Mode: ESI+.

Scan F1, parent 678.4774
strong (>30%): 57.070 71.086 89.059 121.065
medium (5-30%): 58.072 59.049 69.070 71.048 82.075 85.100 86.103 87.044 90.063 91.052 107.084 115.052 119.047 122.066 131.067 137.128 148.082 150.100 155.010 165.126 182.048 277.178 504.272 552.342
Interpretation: Ion formula probably C35H68NO11+. Confidence 0.57. Retention time: 4.1 min.
Chance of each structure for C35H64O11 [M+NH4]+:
- CCCCCCCCCc1ccc(OCCOCCOCCOCCOCCOCCOCCOCCOCCOCCO)cc1: 0.18
- CCCCCCCCCc1ccccc1OCCOCCOCCOCCOCCOCCOCCOCCOCCOCCO: 0.09
- CC(C)CCCCCCc1ccccc1OCCOCCOCCOCCOCCOCCOCCOCCOCCOCCO: 0.04
- something else: 0.69
Annotated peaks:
- 57.070 = C4H9+
- 59.049 = C3H7O+
- 69.070 = C5H9+
- 71.086 = C5H11+
- 85.100 = C6H13+
- 87.044 = C4H7O2+
- 89.059 = C4H9O2+
- 121.065 = C8H9O+
- 165.126 = C11H17O+
- 277.178 = C17H25O3+

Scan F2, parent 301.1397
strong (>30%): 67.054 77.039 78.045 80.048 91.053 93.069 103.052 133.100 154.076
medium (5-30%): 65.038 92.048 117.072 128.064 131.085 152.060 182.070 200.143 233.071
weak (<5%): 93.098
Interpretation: Ion formula probably C16H22NaO4+. A better scan would help confirm this. Confidence 0.64. Retention time: 4.2 min.
Annotated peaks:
- 65.038 = C5H5+
- 67.054 = C5H7+
- 77.039 = C6H5+
- 78.045 = C6H6+•
- 91.053 = C7H7+
- 93.069 = C7H9+
- 131.085 = C10H11+ loss of C6H11NaO4
- 133.100 = C10H13+ loss of C6H9NaO4
- 182.070 = C11H11NaO+•

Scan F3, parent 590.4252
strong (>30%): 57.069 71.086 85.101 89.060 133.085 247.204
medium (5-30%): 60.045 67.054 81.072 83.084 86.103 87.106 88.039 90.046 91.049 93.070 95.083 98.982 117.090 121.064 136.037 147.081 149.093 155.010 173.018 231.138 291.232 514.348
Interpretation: Ion formula probably C31H60NO9+. Likely class: Phenol ethers. Confidence 0.81. Retention time: 4.3 min.
Annotated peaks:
- 57.069 = C4H9+
- 67.054 = C5H7+
- 71.086 = C5H11+
- 83.084 = C6H11+
- 85.101 = C6H13+
- 90.046 = C7H6+•
- 93.070 = C7H9+
- 117.090 = C6H13O2+
- 121.064 = C8H9O+
- 147.081 = C10H11O+
- 231.138 = C15H19O2+
- 247.204 = C17H27O+
- 291.232 = C19H31O2+
- 514.348 = C28H50O8+•

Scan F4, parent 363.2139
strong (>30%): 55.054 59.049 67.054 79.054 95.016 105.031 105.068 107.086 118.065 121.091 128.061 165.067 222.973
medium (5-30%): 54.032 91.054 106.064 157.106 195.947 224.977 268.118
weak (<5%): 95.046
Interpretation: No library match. No confident formula. Low-mass fragments fit 118.065 C8H8N+, 107.086 C8H11+, 91.054 C7H7+, 79.054 C6H7+, 67.054 C5H7+, 59.049 C3H7O+, 55.054 C4H7+. Retention time: 4.3 min.

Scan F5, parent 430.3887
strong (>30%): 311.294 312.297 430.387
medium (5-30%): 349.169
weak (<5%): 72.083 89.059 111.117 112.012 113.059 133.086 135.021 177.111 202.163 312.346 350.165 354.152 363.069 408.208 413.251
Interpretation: Ion formula probably C25H52NO4+. Confidence 0.75. Retention time: 4.3 min.
Annotated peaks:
- 311.294 = C20H39O2+ loss of C5H13NO2
- 430.387 = C25H52NO4+ (precursor)

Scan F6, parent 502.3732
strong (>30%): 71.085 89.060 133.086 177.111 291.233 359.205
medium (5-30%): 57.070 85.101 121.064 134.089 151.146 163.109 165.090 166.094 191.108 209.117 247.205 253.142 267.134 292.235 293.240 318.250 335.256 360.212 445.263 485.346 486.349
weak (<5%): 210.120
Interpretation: [M+NH4]+ of C27H48O7; a weak lead is CCCCCCCCCc1ccc(OCCOCCOCCOCCOCCOCCO)cc1 or something close to it. Likely class: Benzene and substituted derivatives. Confidence 0.51. Retention time: 4.4 min.
Chance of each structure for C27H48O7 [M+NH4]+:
- CCCCCCC(C)(C)c1ccc(OCCOCCOCCOCCOCCOCCO)cc1: 0.21
- CCCCCCCCCc1ccc(OCCOCCOCCOCCOCCOCCO)cc1: 0.14
- something else: 0.65
Annotated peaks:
- 57.070 = C4H9+
- 71.085 = C5H11+
- 85.101 = C6H13+
- 121.064 = C8H9O+
- 165.090 = C10H13O2+
- 209.117 = C12H17O3+
- 247.205 = C17H27O+
- 253.142 = C14H21O4+
- 359.205 = C18H31O7+ loss of C9H21N
- 485.346 = C27H49O7+ loss of NH3

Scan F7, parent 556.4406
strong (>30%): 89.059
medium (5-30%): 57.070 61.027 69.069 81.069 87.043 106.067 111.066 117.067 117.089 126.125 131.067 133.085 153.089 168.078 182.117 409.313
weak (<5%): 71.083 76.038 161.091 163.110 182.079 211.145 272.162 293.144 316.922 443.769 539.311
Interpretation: Ion C28H62NO9+, likely [M+NH4]+ of C28H58O9; structure open. Confidence 0.90. Retention time: 4.4 min.
Chance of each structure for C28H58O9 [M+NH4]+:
- Octaethylene glycol monododecyl ether, CCCCCCCCCCCCOCCOCCOCCOCCOCCOCCOCCOCCO: 0.50
- something else: 0.50
Annotated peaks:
- 57.070 = C4H9+
- 61.027 = C2H5O2+
- 69.069 = C5H9+
- 81.069 = C6H9+
- 87.043 = C4H7O2+
- 89.059 = C4H9O2+
- 133.085 = C6H13O3+
- 168.078 = C9H12O3+•
- 182.117 = C10H16NO2+
- 409.313 = C21H45O7+ loss of C7H17NO2

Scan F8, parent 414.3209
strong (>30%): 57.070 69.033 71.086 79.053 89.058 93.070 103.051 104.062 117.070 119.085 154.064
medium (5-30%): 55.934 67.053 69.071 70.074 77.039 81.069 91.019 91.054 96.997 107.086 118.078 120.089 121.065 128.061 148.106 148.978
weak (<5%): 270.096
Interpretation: Ion formula probably C23H44NO5+. A better scan would help confirm this. Confidence 0.69. Retention time: 4.4 min.
Chance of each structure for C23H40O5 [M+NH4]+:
- Pimilprost, CCCCC(C)CC(O)C=CC1C(O)CC2CC(CCOCC(=O)OC)CC21: 0.18
- something else: 0.82
Annotated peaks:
- 57.070 = C4H9+
- 67.053 = C5H7+
- 69.033 = C4H5O+
- 71.086 = C5H11+
- 77.039 = C6H5+
- 79.053 = C6H7+
- 81.069 = C6H9+
- 91.054 = C7H7+
- 93.070 = C7H9+
- 104.062 = C8H8+•
- 117.070 = C9H9+
- 118.078 = C9H10+•
- 119.085 = C9H11+
- 128.061 = C10H8+•
- 154.064 = C11H8N+

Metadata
Species: Tunicata
Mass spectrometer: 6545 Q-TOF LC/MS
Study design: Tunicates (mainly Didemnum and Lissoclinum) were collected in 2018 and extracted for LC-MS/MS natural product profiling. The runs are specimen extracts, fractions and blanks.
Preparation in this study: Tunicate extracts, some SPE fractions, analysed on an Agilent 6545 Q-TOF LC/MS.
Method: Agilent 6545 Q-TOF LC/MS
Material: tunicate
Project: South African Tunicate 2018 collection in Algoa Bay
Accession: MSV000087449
